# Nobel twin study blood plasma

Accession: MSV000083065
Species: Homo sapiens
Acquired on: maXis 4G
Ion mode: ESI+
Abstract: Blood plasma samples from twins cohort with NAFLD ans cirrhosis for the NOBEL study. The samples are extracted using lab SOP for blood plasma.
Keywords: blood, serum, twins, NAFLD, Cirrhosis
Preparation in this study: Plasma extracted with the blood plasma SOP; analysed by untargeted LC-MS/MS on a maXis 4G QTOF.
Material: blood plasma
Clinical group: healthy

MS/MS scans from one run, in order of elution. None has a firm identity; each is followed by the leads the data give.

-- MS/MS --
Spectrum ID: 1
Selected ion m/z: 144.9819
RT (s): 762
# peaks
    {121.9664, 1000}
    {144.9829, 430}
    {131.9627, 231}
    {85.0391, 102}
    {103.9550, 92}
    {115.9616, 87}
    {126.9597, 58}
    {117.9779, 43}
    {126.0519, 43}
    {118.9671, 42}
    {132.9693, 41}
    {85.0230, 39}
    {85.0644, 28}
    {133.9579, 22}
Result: Reads as inorganic or metal-containing ion.

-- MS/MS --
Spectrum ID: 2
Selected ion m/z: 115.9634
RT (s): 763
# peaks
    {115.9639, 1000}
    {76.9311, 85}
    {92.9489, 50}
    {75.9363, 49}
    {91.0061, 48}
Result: Reads as inorganic or metal-containing ion.

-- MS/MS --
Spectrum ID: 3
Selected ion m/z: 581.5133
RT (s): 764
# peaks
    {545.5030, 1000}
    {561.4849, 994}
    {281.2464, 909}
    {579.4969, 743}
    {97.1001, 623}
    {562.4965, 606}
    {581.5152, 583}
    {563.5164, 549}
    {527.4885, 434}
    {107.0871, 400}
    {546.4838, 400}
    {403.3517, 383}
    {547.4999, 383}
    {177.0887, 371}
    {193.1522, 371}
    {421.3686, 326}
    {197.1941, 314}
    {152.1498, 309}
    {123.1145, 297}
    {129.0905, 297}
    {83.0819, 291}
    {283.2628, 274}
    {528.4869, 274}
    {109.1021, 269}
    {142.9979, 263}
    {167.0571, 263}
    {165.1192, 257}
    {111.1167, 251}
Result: Ion formula probably C36H69O5+.

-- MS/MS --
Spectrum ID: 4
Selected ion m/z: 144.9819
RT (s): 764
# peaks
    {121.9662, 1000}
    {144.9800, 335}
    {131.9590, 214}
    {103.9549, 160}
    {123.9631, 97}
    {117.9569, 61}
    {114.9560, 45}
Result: Reads as inorganic or metal-containing ion.

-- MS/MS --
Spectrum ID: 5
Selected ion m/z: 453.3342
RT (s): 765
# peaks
    {453.3347, 1000} <precursor>
    {187.0365, 421} <C9H8NaO3+>
    {450.2946, 26}
    {205.0460, 25}
    {188.0385, 18}
    {184.0707, 14}
    {435.4156, 12}
    {337.1688, 11}
    {433.4060, 11}
    {117.9587, 10}
    {379.8144, 10}
    {451.1817, 9}
    {166.0997, 9}
    {99.0832, 9}
    {124.1200, 8}
    {235.0884, 8}
    {330.1729, 8}
    {135.1161, 8}
    {327.7641, 8}
    {107.0503, 8}
    {421.7043, 8}
    {434.3016, 8}
    {149.1384, 7}
    {264.0231, 7}
    {375.1277, 7}
    {451.2180, 7}
    {121.0174, 7}
    {406.1592, 7}
Result: Ion formula probably C28H46NaO3+. This ion alone may not settle the call.

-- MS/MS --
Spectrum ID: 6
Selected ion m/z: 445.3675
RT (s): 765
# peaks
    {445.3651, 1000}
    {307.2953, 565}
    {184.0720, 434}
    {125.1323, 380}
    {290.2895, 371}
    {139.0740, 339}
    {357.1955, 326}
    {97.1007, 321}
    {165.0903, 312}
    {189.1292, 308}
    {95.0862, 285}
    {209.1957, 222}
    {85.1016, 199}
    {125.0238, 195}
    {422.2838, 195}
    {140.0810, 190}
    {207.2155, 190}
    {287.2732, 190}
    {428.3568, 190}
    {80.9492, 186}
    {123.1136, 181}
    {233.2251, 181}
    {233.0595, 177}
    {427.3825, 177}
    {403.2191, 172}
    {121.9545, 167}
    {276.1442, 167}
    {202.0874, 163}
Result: By mass alone: 125.1323 C9H17+, 97.1007 C7H13+.

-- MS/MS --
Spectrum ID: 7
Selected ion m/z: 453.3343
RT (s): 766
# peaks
    {453.3349, 1000} <precursor>
    {187.0367, 832} <C9H8NaO3+>
    {188.0391, 149}
    {205.0450, 43}
    {206.0521, 29}
    {431.2169, 21}
    {184.0714, 20}
    {431.7346, 15}
    {344.1070, 14}
    {384.7341, 14}
    {171.1239, 14}
    {190.9015, 14}
    {435.3058, 13}
    {377.1245, 12}
    {337.1300, 12}
    {451.3024, 11}
    {173.1320, 11}
    {185.0748, 11}
    {115.9613, 11}
    {97.0988, 10}
    {139.0167, 10}
    {211.0949, 10}
    {424.7647, 10}
    {438.7000, 10}
    {138.9448, 9}
    {203.0148, 9}
    {225.1103, 9}
    {279.0945, 9}
Result: Ion formula probably C28H46NaO3+. This ion alone may not settle the call.

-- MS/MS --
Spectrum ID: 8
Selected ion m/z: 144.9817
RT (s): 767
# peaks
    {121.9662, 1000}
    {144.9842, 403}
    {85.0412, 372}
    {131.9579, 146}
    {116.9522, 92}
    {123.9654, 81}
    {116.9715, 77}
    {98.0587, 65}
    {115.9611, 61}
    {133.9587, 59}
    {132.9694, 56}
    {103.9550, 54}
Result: Reads as inorganic or metal-containing ion.
